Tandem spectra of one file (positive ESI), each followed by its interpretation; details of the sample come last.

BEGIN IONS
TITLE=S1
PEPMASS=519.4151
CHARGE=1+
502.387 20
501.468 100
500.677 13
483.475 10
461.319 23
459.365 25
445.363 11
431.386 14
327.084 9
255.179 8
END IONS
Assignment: Tentative composition C31H55N2O4+. This scan alone may not settle the call. Some main peaks are unassigned, so the spectrum may be mixed. Retention time: 83.3 min.

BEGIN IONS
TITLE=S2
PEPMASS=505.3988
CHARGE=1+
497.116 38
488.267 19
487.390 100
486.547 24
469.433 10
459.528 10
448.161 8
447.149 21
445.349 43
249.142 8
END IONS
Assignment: Mass differences fit H2O to 487.390. Tentative composition C30H53N2O4+. Retention time: 83.5 min.

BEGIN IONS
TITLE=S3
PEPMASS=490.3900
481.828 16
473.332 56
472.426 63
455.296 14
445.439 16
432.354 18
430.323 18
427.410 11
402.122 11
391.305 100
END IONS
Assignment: Tentative composition C30H52NO4+. This scan alone may not settle the call. Retention time: 83.9 min.

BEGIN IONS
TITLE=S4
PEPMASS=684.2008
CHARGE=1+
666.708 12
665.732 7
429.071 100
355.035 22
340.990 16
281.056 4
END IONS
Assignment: Likely siloxane background ion. This scan alone may not settle the call. (p = 0.93). Retention time: 84.4 min.

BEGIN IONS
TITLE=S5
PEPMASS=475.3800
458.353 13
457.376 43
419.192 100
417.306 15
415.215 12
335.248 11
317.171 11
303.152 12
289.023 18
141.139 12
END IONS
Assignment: Mass differences fit NH3 to 458.353. By mass alone: 141.139 C8H17N2+. No formula scored well. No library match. Retention time: 84.7 min.

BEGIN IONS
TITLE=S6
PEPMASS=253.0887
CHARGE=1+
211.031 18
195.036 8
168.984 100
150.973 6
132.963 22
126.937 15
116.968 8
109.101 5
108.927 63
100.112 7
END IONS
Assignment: By mass alone: 109.101 C8H13+. No formula scored well. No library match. Retention time: 84.8 min.

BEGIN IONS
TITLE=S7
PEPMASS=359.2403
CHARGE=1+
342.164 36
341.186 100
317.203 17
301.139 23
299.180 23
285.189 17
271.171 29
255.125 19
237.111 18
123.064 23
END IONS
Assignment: No formula scored well. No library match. Retention time: 85.2 min.

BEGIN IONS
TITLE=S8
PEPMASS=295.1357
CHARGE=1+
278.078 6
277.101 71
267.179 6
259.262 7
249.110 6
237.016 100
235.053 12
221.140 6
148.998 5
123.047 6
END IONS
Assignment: Likely siloxane background ion. This scan alone may not settle the call. (p = 0.93). Retention time: 85.6 min.

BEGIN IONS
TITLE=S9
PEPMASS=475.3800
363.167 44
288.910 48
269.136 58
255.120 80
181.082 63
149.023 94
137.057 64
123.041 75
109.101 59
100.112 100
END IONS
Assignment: By mass alone: 109.101 C8H13+, 100.112 C6H14N+. No formula scored well. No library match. Retention time: 85.7 min.

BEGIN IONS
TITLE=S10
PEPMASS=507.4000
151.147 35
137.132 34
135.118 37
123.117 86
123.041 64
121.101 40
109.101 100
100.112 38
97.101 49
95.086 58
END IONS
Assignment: By mass alone: 135.118 C10H15+, 123.117 C9H15+, 121.101 C9H13+, 109.101 C8H13+, 100.112 C6H14N+, 97.101 C7H13+, 95.086 C7H11+. No formula scored well. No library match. Retention time: 85.9 min.

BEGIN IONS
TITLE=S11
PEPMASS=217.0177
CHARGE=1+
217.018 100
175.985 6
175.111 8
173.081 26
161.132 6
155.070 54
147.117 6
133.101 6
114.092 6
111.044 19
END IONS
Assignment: By mass alone: 111.044 C6H7O2+. No formula scored well. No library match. Retention time: 86.2 min.

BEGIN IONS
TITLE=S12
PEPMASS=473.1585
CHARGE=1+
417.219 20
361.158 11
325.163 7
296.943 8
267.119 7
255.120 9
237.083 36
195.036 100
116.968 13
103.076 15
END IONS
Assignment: By mass alone: 103.076 C5H11O2+. No formula scored well. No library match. Retention time: 86.6 min.

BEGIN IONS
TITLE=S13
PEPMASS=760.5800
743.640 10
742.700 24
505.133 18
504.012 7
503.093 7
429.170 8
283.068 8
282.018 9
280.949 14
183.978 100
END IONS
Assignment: Tentative composition C42H83NO8P+. This scan alone may not settle the call. Retention time: 87.3 min.

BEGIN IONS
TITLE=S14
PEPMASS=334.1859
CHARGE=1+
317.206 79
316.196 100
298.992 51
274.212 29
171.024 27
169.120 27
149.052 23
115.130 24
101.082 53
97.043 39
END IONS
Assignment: By mass alone: 101.082 C3H9N4+. No formula scored well. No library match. Retention time: 88.0 min.

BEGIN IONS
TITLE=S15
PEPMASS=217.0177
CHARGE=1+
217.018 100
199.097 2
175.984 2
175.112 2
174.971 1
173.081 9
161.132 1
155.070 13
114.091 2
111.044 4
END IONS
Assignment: By mass alone: 111.044 C6H7O2+. No formula scored well. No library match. Retention time: 88.2 min.

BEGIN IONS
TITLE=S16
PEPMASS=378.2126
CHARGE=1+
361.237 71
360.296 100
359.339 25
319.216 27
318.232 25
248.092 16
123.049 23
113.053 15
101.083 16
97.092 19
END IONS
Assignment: No formula scored well. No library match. Retention time: 90.1 min.

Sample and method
Organism: Mus musculus
Mass spectrometer: LTQ Orbitrap Velos
Method: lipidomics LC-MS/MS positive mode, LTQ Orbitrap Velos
Time: 4 days
Material: lung
Dataset: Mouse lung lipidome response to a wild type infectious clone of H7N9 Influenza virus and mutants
